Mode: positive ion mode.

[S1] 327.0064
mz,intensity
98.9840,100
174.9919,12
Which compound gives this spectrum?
Best ion formula, uncertain: C9H19Cl3O4P+. Likely class: Organic phosphoric acids and derivatives. RT 121 s.
Possible structures for C9H18Cl3O4P [M+H]+ (probability): Tris(1-chloro-2-propyl)phosphate, CC(CCl)OP(=O)(OC(C)CCl)OC(C)CCl (0.30); Tris(2-chloropropyl) phosphate, CC(Cl)COP(=O)(OCC(C)Cl)OCC(C)Cl (0.04); other (0.66)

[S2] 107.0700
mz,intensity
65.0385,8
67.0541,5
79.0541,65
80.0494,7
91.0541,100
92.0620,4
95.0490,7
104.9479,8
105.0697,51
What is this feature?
Best ion formula, uncertain: C4H11O3+. The call may need more than this one scan. Much of the strong signal is not assigned to this ion. RT 126 s.

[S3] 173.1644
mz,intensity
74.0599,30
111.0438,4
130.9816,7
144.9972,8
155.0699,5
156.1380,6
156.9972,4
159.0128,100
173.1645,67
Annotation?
Best ion formula, uncertain: C9H21N2O+. Another ion of the same compound would help confirm this. RT 128 s.

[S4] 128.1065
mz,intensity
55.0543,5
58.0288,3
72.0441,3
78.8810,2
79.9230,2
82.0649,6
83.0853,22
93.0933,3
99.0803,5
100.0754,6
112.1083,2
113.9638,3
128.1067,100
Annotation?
C7H14NO+; most likely C7H13NO as [M+H]+. No structure assigned. RT 131 s.
Possible structures for C7H13NO [M+H]+ (probability): N-Cyclohexylformamide, O=CNC1CCCCC1 (0.31); other (0.69)
Peak formulas, by exact mass: 128.1067 C7H14NO+ (precursor); 100.0754 C5H10NO+; 99.0803 C6H11O+; 83.0853 C6H11+; 82.0649 C5H8N+; 72.0441 C3H6NO+; 58.0288 C2H4NO+; 55.0543 C4H7+

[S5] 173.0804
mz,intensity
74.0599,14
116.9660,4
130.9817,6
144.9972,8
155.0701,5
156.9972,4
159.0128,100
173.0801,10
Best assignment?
Best ion formula, uncertain: C8H13O4+. The call may need more than this one scan. Much of the strong signal is not assigned to this ion. RT 132 s.

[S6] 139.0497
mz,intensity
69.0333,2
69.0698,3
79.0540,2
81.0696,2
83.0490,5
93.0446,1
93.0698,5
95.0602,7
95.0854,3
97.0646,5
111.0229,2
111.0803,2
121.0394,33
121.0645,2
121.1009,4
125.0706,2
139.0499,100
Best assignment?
Tentatively Urocanic acid, O=C(O)C=Cc1cnc[nH]1 (C6H6N2O2, [M+H]+). RT 134 s.
Possible structures for C6H6N2O2 [M+H]+ (probability): Urocanic acid, O=C(O)C=Cc1cnc[nH]1 (0.63); other (0.37)
Peak formulas, by exact mass: 139.0499 C6H7N2O2+ (precursor); 121.0394 C6H5N2O+; 95.0602 C5H7N2+; 93.0446 C5H5N2+; 83.0490 C5H7O+; 69.0333 C4H5O+

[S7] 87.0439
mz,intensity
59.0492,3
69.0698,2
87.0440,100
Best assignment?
C4H7O2+; most likely C4H6O2 as [M+H]+. No structure assigned. RT 140 s.
Possible structures for C4H6O2 [M+H]+ (probability): CC(=O)C(C)=O (0.13); gamma-Butyrolactone, O=C1CCCO1 (0.07); 3,3-dimethyloxiran-2-one, CC1(C)OC1=O (0.06); Methacrylic acid, C=C(C)C(=O)O (0.05); Vinyl acetate, C=COC(C)=O (0.05); other (0.64)
Peak formulas, by exact mass: 87.0440 C4H7O2+ (precursor); 59.0492 C3H7O+

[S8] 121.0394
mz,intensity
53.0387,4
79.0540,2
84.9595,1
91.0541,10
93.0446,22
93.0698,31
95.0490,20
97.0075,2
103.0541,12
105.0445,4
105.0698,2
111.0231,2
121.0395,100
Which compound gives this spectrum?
Ion formula C6H5N2O+; adduct and structure open. RT 146 s.

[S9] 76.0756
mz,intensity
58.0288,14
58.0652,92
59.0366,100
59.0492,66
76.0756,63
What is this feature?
C3H10NO+; most likely C3H9NO as [M+H]+. No structure assigned. Likely class: Organonitrogen compounds. RT 146 s.
Possible structures for C3H9NO [M+H]+ (probability): Alaninol, CC(N)CO (0.37); 3-Amino-1-propanol, NCCCO (0.06); 1-Amino-2-propanol, CC(O)CN (0.04); other (0.53)
Peak formulas, by exact mass: 76.0756 C3H10NO+ (precursor); 59.0492 C3H7O+; 58.0652 C3H8N+

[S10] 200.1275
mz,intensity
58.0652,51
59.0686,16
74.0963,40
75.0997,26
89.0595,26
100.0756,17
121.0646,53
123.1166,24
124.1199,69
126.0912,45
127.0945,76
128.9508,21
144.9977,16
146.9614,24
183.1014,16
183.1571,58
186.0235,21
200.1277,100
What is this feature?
Best ion formula, uncertain: C10H18NO3+. RT 147 s.

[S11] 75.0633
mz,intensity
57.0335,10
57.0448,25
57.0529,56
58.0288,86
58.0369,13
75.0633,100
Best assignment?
C3H8NO+; most likely C3H7NO as [M+H]+. No structure assigned. What was isolated is the M+1 isotope of that ion. RT 147 s.

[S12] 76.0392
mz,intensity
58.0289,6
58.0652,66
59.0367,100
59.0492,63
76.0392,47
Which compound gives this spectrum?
Tentatively Nitroethane, CC[N+](=O)[O-] (C2H5NO2, [M+H]+). RT 147 s.

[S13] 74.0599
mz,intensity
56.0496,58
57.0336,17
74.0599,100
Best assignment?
C3H8NO+; most likely C3H7NO as [M+H]+. No structure assigned. RT 148 s.
Possible structures for C3H7NO [M+H]+ (probability): Aminoacetone, CC(=O)CN (0.51); other (0.49)
Peak formulas, by exact mass: 74.0599 C3H8NO+ (precursor); 57.0336 C3H5O+; 56.0496 C3H6N+

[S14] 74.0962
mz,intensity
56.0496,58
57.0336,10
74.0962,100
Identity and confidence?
Best ion formula, uncertain: C4H12N+. May be an in-source fragment. RT 148 s.

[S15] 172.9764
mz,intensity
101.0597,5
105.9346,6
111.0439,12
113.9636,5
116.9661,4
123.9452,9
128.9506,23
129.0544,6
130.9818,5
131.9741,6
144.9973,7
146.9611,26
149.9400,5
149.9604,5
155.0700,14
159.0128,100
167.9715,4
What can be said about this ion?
Reads as inorganic or metal-containing ion. RT 149 s.

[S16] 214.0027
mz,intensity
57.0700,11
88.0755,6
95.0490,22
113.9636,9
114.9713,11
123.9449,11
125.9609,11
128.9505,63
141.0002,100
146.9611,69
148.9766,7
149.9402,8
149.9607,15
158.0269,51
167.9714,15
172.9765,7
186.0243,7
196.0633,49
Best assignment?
Not annotated. RT 151 s.

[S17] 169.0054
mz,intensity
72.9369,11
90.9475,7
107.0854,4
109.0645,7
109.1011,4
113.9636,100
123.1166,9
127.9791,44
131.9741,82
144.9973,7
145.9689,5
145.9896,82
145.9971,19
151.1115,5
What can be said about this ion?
Reads as iron adduct ion (FeC5H9N2O+). RT 151 s.

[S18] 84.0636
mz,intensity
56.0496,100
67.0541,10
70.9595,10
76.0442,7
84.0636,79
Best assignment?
C4H7N2+; most likely C4H6N2 as [M+H]+. No structure assigned. What was isolated is the M+1 isotope of that ion. RT 151 s.

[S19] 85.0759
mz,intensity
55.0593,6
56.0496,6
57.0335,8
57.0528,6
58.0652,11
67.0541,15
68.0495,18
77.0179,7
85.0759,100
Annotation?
C4H9N2+; most likely C4H8N2 as [M+H]+. No structure assigned. RT 151 s.

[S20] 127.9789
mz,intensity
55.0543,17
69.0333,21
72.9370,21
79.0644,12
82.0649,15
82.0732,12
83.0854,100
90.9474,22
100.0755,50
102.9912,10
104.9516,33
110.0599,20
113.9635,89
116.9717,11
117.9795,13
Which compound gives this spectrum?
Reads as iron adduct ion (FeC3H6NO+). A better scan would help confirm this. RT 152 s.

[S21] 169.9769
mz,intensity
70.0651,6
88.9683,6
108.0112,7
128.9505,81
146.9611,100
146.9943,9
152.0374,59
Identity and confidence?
Reads as iron adduct ion (FeC4H6N2O2+). RT 152 s.

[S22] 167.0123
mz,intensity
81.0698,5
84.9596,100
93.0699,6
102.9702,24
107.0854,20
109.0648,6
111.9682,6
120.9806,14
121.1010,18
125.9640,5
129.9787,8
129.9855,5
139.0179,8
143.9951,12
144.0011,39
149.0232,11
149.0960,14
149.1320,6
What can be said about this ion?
Reads as calcium adduct ion (CaC5H7N2O2+). RT 153 s.

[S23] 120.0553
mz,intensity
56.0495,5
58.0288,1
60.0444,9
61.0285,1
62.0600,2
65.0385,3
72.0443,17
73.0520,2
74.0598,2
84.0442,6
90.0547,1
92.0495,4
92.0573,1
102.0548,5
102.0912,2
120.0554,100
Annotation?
Ion formula C6H6N3+; adduct and structure open. RT 153 s.

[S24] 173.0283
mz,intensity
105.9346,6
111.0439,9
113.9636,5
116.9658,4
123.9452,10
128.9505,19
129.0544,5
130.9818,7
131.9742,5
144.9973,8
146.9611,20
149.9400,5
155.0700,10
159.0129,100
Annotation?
Low-mass fragments fit 111.0439 C6H7O2+. RT 154 s.

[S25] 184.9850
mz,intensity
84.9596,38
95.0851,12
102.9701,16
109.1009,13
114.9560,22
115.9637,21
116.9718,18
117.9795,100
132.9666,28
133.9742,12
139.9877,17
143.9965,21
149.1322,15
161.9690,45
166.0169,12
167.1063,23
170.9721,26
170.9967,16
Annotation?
Reads as inorganic or metal-containing ion. A better scan would help confirm this. RT 156 s.

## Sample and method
MS platform: Q Exactive HF
Material: river surface water
Method: LC-HRMS Q Exactive HF, positive mode
Setting: river, Luxembourg monitoring
Extract: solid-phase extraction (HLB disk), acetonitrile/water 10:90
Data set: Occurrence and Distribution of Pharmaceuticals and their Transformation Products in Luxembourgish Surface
